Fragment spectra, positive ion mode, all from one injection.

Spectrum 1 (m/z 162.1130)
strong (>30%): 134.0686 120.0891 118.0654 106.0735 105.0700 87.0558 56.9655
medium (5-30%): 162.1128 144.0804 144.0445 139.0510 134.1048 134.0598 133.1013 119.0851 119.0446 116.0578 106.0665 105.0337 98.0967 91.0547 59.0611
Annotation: Ion formula C7H16NO3+; adduct and structure open. This scan alone may not settle the call. Some main peaks are unassigned, so the spectrum may be mixed. RT 3.7 min.

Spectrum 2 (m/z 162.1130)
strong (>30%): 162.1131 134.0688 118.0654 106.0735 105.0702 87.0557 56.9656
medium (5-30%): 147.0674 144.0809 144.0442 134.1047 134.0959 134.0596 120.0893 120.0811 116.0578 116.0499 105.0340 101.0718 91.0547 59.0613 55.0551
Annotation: Ion formula C7H16NO3+; adduct and structure open. This scan alone may not settle the call. Some main peaks are unassigned, so the spectrum may be mixed. RT 3.7 min.

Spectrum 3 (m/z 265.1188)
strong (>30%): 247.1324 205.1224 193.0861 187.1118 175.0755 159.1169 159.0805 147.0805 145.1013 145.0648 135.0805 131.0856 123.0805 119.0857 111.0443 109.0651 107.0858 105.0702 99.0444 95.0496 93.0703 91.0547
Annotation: Ion formula C13H17N2O4+; adduct and structure open. RT 3.7 min.
Peak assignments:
- 91.0547 C7H7+
- 93.0703 C7H9+
- 95.0496 C6H7O+
- 99.0444 C5H7O2+
- 105.0702 C8H9+
- 107.0858 C8H11+
- 109.0651 C7H9O+
- 111.0443 C6H7O2+
- 119.0857 C9H11+
- 123.0805 C8H11O+
- 131.0856 C10H11+
- 135.0805 C9H11O+
- 145.0648 C10H9O+
- 145.1013 C11H13+
- 147.0805 C10H11O+
- 159.0805 C11H11O+
- 159.1169 C12H15+
- 175.0755 C11H11O2+ loss of C2H6N2O2
- 193.0861 C11H13O3+ loss of C2H4N2O

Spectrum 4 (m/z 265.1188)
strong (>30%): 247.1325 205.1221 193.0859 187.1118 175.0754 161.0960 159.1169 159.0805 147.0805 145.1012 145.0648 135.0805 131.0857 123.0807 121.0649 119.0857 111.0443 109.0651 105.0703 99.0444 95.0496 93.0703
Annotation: Ion formula C13H17N2O4+; adduct and structure open. RT 3.7 min.
Peak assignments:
- 93.0703 C7H9+
- 95.0496 C6H7O+
- 99.0444 C5H7O2+
- 105.0703 C8H9+
- 109.0651 C7H9O+
- 111.0443 C6H7O2+
- 119.0857 C9H11+
- 121.0649 C8H9O+
- 123.0807 C8H11O+
- 131.0857 C10H11+
- 135.0805 C9H11O+
- 145.0648 C10H9O+
- 145.1012 C11H13+
- 147.0805 C10H11O+
- 159.0805 C11H11O+
- 159.1169 C12H15+
- 161.0960 C11H13O+
- 175.0754 C11H11O2+ loss of C2H6N2O2
- 193.0859 C11H13O3+ loss of C2H4N2O

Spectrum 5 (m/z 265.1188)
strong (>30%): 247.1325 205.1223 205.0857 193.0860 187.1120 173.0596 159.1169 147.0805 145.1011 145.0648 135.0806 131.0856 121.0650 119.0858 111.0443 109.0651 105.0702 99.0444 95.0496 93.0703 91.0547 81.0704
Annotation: Ion formula C13H17N2O4+; adduct and structure open. Likely class: Carboxylic acids and derivatives. This scan alone may not settle the call. RT 3.7 min.
Peak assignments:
- 81.0704 C6H9+
- 91.0547 C7H7+
- 93.0703 C7H9+
- 95.0496 C6H7O+
- 99.0444 C5H7O2+
- 105.0702 C8H9+
- 109.0651 C7H9O+
- 111.0443 C6H7O2+
- 119.0858 C9H11+
- 121.0650 C8H9O+
- 131.0856 C10H11+
- 135.0806 C9H11O+
- 145.0648 C10H9O+
- 145.1011 C11H13+
- 147.0805 C10H11O+
- 159.1169 C12H15+
- 173.0596 C11H9O2+ loss of C2H8N2O2
- 193.0860 C11H13O3+ loss of C2H4N2O
- 205.0857 C12H13O3+ loss of CH4N2O

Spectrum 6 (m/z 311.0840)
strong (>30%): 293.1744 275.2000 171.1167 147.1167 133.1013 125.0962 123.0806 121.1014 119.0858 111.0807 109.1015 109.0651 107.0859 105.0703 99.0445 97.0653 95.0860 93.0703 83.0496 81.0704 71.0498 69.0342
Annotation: [M+H]+ of C12H14N4O4S; probably Sulfadimethoxine, COc1cc(NS(=O)(=O)c2ccc(N)cc2)nc(OC)n1 or a near isomer. This scan alone may not settle the call. RT 3.7 min.
Possible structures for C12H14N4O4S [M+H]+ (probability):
- 0.35 Sulfadimethoxine, COc1cc(NS(=O)(=O)c2ccc(N)cc2)nc(OC)n1
- 0.07 Sulfadoxine, COc1ncnc(NS(=O)(=O)c2ccc(N)cc2)c1OC
- 0.05 sulphamoprine, COc1cc(OC)nc(NS(=O)(=O)c2ccc(N)cc2)n1
- 0.53 not listed
Peak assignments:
- 69.0342 C4H5O+
- 71.0498 C4H7O+
- 81.0704 C6H9+
- 83.0496 C5H7O+
- 93.0703 C7H9+
- 95.0860 C7H11+
- 97.0653 C6H9O+
- 99.0445 C5H7O2+
- 105.0703 C8H9+
- 107.0859 C8H11+
- 109.0651 C7H9O+
- 109.1015 C8H13+
- 111.0807 C7H11O+
- 119.0858 C9H11+
- 121.1014 C9H13+
- 123.0806 C8H11O+
- 125.0962 C8H13O+
- 133.1013 C10H13+

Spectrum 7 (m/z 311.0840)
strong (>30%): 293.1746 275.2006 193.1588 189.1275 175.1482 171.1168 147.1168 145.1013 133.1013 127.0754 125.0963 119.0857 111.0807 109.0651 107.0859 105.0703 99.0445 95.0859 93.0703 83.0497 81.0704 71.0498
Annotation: [M+H]+ of C12H14N4O4S; probably Sulfadimethoxine, COc1cc(NS(=O)(=O)c2ccc(N)cc2)nc(OC)n1 or a near isomer. Likely class: Benzene and substituted derivatives. This scan alone may not settle the call. RT 3.7 min.
Possible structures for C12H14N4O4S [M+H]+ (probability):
- 0.35 Sulfadimethoxine, COc1cc(NS(=O)(=O)c2ccc(N)cc2)nc(OC)n1
- 0.07 Sulfadoxine, COc1ncnc(NS(=O)(=O)c2ccc(N)cc2)c1OC
- 0.05 sulphamoprine, COc1cc(OC)nc(NS(=O)(=O)c2ccc(N)cc2)n1
- 0.53 not listed
Peak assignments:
- 71.0498 C4H7O+
- 81.0704 C6H9+
- 83.0497 C5H7O+
- 93.0703 C7H9+
- 95.0859 C7H11+
- 99.0445 C5H7O2+
- 105.0703 C8H9+
- 107.0859 C8H11+
- 109.0651 C7H9O+
- 111.0807 C7H11O+
- 119.0857 C9H11+
- 125.0963 C8H13O+
- 127.0754 C7H11O2+
- 133.1013 C10H13+
- 189.1275 C11H15N3+•

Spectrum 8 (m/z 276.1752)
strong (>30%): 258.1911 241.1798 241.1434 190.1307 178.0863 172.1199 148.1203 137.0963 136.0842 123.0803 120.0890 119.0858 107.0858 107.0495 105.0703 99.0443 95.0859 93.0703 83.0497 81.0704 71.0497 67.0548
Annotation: Tentative composition C20H22N+. This spectrum alone may not be enough to confirm it. Some main peaks are unassigned, so the spectrum may be mixed. RT 3.7 min.

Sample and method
Source given for the study: chemicals
Acquired on: Q Exactive Plus
Material: carnitine
Dose: 100 uM
Time: 10080 min
Setting: Glass surface
Study: Swabbing Project Massive Documents data
